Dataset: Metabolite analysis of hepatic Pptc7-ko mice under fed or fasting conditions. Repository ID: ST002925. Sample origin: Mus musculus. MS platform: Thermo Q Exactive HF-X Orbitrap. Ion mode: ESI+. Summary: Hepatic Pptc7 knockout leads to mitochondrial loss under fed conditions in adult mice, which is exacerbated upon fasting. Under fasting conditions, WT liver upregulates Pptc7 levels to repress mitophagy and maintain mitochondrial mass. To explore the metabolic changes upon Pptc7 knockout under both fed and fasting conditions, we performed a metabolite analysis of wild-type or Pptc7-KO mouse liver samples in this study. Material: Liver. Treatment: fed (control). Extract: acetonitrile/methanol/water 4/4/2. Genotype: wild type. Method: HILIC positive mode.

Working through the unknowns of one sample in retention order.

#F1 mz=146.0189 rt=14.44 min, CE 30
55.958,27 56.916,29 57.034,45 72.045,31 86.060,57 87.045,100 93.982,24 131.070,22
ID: No formula scored well. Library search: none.

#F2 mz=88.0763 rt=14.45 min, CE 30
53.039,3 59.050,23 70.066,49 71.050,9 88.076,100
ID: Ion C4H10NO+, likely [M+H]+ of C4H9NO; structure open.
Ranked candidates for C4H9NO [M+H]+: 3-aminobut-3-en-2-ol, C=C(N)C(C)O (12%); 1-aminobut-3-en-1-ol, C=CCC(N)O (4%); 2-methylazetidin-2-ol, CC1(O)CCN1 (4%); other (80%)
Peak assignments: 53.039 C4H5+ (loss of H2O + NH3); 59.050 C3H7O+ (loss of CH3N); 70.066 C4H8N+ (loss of H2O); 71.050 C4H7O+ (loss of NH3); 88.076 C4H10NO+ precursor

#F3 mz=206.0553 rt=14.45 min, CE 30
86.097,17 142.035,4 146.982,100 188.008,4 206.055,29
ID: [M+Na]+ of C5H14NO4P, probably Phosphocholine, C[N+](C)(C)CCOP(=O)([O-])O. Likely class: Organic phosphoric acids and derivatives.
Ranked candidates for C5H14NO4P [M+Na]+: Phosphocholine, C[N+](C)(C)CCOP(=O)([O-])O (88%); other (12%)
Peak assignments: 86.097 C5H12N+ (loss of H2NaO4P); 146.982 C2H5NaO4P+ (loss of C3H9N); 206.055 C5H14NNaO4P+ precursor

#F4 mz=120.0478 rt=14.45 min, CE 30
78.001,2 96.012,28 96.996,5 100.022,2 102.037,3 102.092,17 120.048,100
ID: Neutral losses: H2O to 102.037. No formula scored well. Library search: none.

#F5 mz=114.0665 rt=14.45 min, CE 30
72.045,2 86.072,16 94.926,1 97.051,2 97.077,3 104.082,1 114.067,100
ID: Tentatively Creatinine, CN1CC(=O)NC1=N or a related isomer (C4H7N3O, [M+H]+). Likely class: Carboxylic acids and derivatives.
Ranked candidates: Creatinine, CN1CC(=O)NC1=N as [M+H]+ (37%); Creatine, CN(CC(=O)O)C(=N)N as [M+H-H2O]+ (7%); other (56%)
Peak assignments: 72.045 C3H6NO+ (loss of CH2N2); 86.072 C3H8N3+ (loss of CO); 114.067 C4H8N3O+ precursor

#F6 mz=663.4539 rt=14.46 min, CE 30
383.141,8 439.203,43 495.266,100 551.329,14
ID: [M+H]+ of C42H63O4P; probably Tris(2,4-di-tert-butylphenyl)phosphate, CC(C)(C)c1ccc(OP(=O)(Oc2ccc(C(C)(C)C)cc2C(C)(C)C)Oc2ccc(C(C)(C)C)cc2C(C)(C)C)c(C(C)(C)C)c1 or a near isomer. Likely class: Organic phosphoric acids and derivatives.
Ranked candidates for C42H63O4P [M+H]+: Tris(2,4-di-tert-butylphenyl)phosphate, CC(C)(C)c1ccc(OP(=O)(Oc2ccc(C(C)(C)C)cc2C(C)(C)C)Oc2ccc(C(C)(C)C)cc2C(C)(C)C)c(C(C)(C)C)c1 (43%); tris(3,5-ditert-butylphenyl) phosphate, CC(C)(C)c1cc(OP(=O)(Oc2cc(C(C)(C)C)cc(C(C)(C)C)c2)Oc2cc(C(C)(C)C)cc(C(C)(C)C)c2)cc(C(C)(C)C)c1 (3%); other (54%)
Peak assignments: 383.141 C22H24O4P+; 439.203 C26H32O4P+; 495.266 C30H40O4P+ (loss of C12H24); 551.329 C34H48O4P+ (loss of C8H16)

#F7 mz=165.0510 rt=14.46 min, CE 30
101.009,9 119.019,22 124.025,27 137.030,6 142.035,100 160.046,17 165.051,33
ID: Likely magnesium adduct ion: MgC6H9N2O2+.

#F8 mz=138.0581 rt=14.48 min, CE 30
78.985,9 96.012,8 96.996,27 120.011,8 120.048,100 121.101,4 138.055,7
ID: Neutral losses: H2O to 120.048. Candidate ion formulas, none certain: C4H12NO2S+, score 0.82. Top candidate: [M+H]+ of C4H11NO2S. Under C4H12NO2S+: peaks explained: 120.048 C4H10NOS+, 96.012 CH6NO2S+, 78.985 CH3O2S+. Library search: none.
